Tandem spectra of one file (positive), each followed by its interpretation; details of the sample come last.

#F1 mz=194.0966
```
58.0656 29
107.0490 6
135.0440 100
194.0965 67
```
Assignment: Low-mass fragments fit 58.0656 C3H8N+. No confident formula. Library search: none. Eluted at 192 s.

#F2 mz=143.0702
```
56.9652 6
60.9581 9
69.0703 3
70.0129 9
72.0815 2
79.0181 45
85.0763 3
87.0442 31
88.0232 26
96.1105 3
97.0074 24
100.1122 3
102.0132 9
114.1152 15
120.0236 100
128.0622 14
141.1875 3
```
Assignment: Likely formula C7H10O3 ([M+H]+, ion C7H11O3+). Some main peaks are unassigned, so the spectrum may be mixed. Eluted at 255 s.

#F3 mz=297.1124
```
121.9145 2
122.0360 2
137.0596 100 C8H9O2+
161.0598 20 C10H9O2+
176.0460 2
232.9290 2
250.9396 2
277.2812 2
297.1109 29 C18H17O4+ precursor
```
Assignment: Likely formula C18H16O4 ([M+H]+, ion C18H17O4+). Estimated probability 0.74. Eluted at 274 s.
Chance of each structure for C18H16O4 [M+H]+: 2-[2-(4-hydroxy-3-methoxyphenyl)ethyl]chromen-4-one, COc1cc(CCc2cc(=O)c3ccccc3o2)ccc1O: 0.23 | 2-[2-(2-hydroxy-4-methoxyphenyl)ethyl]chromen-4-one, COc1ccc(CCc2cc(=O)c3ccccc3o2)c(O)c1: 0.09 | other: 0.68

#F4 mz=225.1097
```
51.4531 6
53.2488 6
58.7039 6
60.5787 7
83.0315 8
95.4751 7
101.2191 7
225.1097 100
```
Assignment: Ion formula C10H18NaO4+; adduct and structure open. This ion alone may not settle the call. Eluted at 280 s.

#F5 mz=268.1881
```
64.9200 6
107.0489 24 C7H7O+
108.0521 15
250.1777 100 C13H25NNaO2+ loss of H2O
268.1868 88 C13H27NNaO3+ precursor
```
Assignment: Best ion formula, uncertain: C13H27NNaO3+. Estimated probability 0.55. Eluted at 282 s.

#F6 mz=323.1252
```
61.9146 7
76.9960 8
77.8932 9
89.1161 10
109.1010 9 C8H13+
114.8427 9
128.1728 10
163.1118 21 C11H15O+
175.0367 18 C8H8NaO3+
200.2413 9
251.1245 84
305.1142 100 C18H18NaO3+ loss of H2O
```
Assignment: Best ion formula, uncertain: C18H20NaO4+. Estimated probability 0.56. Eluted at 319 s.

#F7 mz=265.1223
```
91.0543 66 C7H7+
115.9571 2
137.0602 2
174.0676 11 C11H10O2+•
265.1223 100 C18H17O2+ precursor
```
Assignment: Likely formula C18H16O2 ([M+H]+, ion C18H17O2+). Estimated probability 0.80. Eluted at 360 s.

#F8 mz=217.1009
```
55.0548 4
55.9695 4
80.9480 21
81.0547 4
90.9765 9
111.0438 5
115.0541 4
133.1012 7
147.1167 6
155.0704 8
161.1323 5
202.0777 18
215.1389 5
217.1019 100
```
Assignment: Best ion formula, uncertain: C17H13+. Eluted at 385 s.

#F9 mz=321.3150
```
57.0704 100 C4H9+
67.0545 60 C5H7+
69.0702 44 C5H9+
71.0857 42 C5H11+
81.0701 68 C6H9+
83.0856 35 C6H11+
85.1009 21 C6H13+
93.0699 16 C7H9+
95.0855 68 C7H11+
97.1016 27 C7H13+
107.0853 15 C8H11+
109.1011 43 C8H13+
121.1015 24 C9H13+
127.0557 13
127.1115 61 C8H15O+
135.1169 32 C10H15+
137.1328 21 C10H17+
190.1945 15
226.7973 15
280.3197 15
321.3167 38 C22H41O+ precursor
```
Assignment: Best ion formula, uncertain: C22H41O+. Estimated probability 0.78. Eluted at 400 s.

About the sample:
Source given for the study: environmental samples
Acquired on: Q Exactive
Method: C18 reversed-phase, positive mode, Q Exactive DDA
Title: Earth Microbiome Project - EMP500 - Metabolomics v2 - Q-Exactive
